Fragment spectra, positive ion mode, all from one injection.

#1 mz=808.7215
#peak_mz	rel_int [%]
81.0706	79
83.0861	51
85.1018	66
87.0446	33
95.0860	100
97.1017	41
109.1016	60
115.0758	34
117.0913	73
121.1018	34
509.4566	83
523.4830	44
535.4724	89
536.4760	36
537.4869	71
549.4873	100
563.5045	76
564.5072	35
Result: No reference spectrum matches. Formula: undetermined. Low-mass fragments fit 121.1018 C9H13+, 117.0913 C6H13O2+, 115.0758 C6H11O2+, 109.1016 C8H13+, 97.1017 C7H13+, 95.0860 C7H11+, 87.0446 C4H7O2+, 85.1018 C6H13+, 83.0861 C6H11+, 81.0706 C6H9+. Observed at 456 s.

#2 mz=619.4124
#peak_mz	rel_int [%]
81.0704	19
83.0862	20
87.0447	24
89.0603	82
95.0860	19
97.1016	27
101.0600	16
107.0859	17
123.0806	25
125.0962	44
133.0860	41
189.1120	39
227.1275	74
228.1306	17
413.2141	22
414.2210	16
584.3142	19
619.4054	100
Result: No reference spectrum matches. Formula: undetermined. Low-mass fragments fit 125.0962 C8H13O+, 123.0806 C8H11O+, 107.0859 C8H11+, 101.0600 C5H9O2+, 97.1016 C7H13+, 95.0860 C7H11+, 89.0603 C4H9O2+, 87.0447 C4H7O2+, 83.0862 C6H11+, 81.0704 C6H9+. Possible markers: 89.0603 (polyethylene glycol unit). Observed at 287 s.

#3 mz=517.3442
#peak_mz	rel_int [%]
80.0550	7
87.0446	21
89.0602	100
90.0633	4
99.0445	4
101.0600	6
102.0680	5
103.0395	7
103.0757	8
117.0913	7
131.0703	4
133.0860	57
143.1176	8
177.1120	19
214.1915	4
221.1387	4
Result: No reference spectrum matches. Formula: undetermined. Low-mass fragments fit 117.0913 C6H13O2+, 103.0757 C5H11O2+, 103.0395 C4H7O3+, 101.0600 C5H9O2+, 89.0602 C4H9O2+, 87.0446 C4H7O2+. Possible markers: 89.0602 (polyethylene glycol unit). Observed at 205 s.

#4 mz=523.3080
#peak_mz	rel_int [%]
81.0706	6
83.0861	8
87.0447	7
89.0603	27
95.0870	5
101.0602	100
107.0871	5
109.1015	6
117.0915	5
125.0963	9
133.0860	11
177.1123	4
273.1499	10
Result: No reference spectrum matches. Formula: undetermined. Low-mass fragments fit 125.0963 C8H13O+, 117.0915 C6H13O2+, 109.1015 C8H13+, 101.0602 C5H9O2+, 89.0603 C4H9O2+, 87.0447 C4H7O2+, 83.0861 C6H11+, 81.0706 C6H9+. Possible markers: 89.0603 (polyethylene glycol unit). Observed at 279 s.

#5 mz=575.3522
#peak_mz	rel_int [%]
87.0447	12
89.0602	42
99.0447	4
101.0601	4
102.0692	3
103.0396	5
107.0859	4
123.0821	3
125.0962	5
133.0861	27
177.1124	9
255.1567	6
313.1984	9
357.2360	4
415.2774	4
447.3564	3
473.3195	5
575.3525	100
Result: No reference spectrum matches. Formula: undetermined. Low-mass fragments fit 125.0962 C8H13O+, 107.0859 C8H11+, 103.0396 C4H7O3+, 101.0601 C5H9O2+, 99.0447 C5H7O2+, 89.0602 C4H9O2+, 87.0447 C4H7O2+. Possible markers: 89.0602 (polyethylene glycol unit). Observed at 229 s.

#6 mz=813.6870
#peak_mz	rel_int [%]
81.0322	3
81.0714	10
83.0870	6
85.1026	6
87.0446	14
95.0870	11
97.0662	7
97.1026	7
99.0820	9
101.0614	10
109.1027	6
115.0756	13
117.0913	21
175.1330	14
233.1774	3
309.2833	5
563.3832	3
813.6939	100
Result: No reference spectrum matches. Formula: undetermined. Low-mass fragments fit 117.0913 C6H13O2+, 115.0756 C6H11O2+, 87.0446 C4H7O2+. Observed at 429 s.

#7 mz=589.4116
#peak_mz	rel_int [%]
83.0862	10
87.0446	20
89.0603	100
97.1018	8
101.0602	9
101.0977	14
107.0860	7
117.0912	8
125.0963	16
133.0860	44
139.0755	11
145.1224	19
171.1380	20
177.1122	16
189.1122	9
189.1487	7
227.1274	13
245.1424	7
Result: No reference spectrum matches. Tentative formulas, best first: C35H57O7+ (score 0.19, explains 88%). Low-mass fragments fit 145.1224 C8H17O2+, 125.0963 C8H13O+, 117.0912 C6H13O2+, 107.0860 C8H11+, 101.0602 C5H9O2+, 97.1018 C7H13+, 89.0603 C4H9O2+, 87.0446 C4H7O2+, 83.0862 C6H11+. Possible markers: 89.0603 (polyethylene glycol unit). Observed at 262 s.

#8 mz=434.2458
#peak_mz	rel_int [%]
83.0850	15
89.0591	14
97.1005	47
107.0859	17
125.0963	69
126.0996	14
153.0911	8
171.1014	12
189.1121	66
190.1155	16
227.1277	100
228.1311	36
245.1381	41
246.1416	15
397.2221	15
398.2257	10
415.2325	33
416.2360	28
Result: Best ion formula, uncertain: C21H37O9+. Observed at 244 s.

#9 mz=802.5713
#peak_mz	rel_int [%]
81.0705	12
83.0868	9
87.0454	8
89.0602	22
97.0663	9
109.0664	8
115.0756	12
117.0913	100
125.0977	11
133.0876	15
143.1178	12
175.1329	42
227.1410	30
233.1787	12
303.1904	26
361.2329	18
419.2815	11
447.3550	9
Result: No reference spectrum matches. Formula: undetermined. Low-mass fragments fit 117.0913 C6H13O2+, 115.0756 C6H11O2+, 89.0602 C4H9O2+, 81.0705 C6H9+. Possible markers: 89.0602 (polyethylene glycol unit). Observed at 285 s.

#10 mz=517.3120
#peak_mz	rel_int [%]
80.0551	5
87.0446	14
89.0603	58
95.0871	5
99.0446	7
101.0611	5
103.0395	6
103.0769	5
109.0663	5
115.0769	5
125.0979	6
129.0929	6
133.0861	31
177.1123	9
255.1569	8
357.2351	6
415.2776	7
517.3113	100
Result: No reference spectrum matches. Formula: undetermined. Low-mass fragments fit 103.0395 C4H7O3+, 99.0446 C5H7O2+, 89.0603 C4H9O2+, 87.0446 C4H7O2+. Possible markers: 89.0603 (polyethylene glycol unit). Observed at 213 s.

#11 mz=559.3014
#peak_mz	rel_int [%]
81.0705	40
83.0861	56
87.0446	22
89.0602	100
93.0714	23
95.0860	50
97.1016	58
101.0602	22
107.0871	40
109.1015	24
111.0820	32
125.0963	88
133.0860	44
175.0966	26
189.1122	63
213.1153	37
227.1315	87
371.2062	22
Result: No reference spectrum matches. Formula: undetermined. Low-mass fragments fit 125.0963 C8H13O+, 109.1015 C8H13+, 101.0602 C5H9O2+, 97.1016 C7H13+, 95.0860 C7H11+, 89.0602 C4H9O2+, 87.0446 C4H7O2+, 83.0861 C6H11+, 81.0705 C6H9+. Possible markers: 89.0602 (polyethylene glycol unit). Observed at 292 s.

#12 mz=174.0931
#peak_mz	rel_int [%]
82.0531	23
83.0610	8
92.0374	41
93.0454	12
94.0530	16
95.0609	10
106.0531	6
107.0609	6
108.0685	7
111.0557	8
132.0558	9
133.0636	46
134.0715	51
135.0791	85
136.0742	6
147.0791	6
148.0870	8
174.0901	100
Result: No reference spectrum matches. Formula: undetermined. Observed at 381 s.

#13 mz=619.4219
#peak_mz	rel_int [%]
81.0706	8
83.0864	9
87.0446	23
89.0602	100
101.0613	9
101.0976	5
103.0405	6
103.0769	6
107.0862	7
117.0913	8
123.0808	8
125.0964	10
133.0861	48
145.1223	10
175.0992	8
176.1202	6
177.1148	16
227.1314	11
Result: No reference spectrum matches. Formula: undetermined. Low-mass fragments fit 145.1223 C8H17O2+, 125.0964 C8H13O+, 123.0808 C8H11O+, 117.0913 C6H13O2+, 107.0862 C8H11+, 89.0602 C4H9O2+, 87.0446 C4H7O2+, 83.0864 C6H11+, 81.0706 C6H9+. Possible markers: 89.0602 (polyethylene glycol unit). Observed at 249 s.

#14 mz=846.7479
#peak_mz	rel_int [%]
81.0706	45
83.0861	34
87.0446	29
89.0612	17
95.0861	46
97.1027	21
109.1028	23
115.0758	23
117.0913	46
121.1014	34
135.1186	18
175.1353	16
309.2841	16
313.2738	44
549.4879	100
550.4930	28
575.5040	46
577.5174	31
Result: Best ion formula, uncertain: C53H98NO6+. Observed at 438 s.

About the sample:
Listed for the study as a whole: Homo sapiens, environmental samples
Mass spectrometer: Orbitrap (Q-Exactive)
Preparation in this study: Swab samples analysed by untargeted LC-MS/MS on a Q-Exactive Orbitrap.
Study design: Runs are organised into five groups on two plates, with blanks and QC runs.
Material: swab
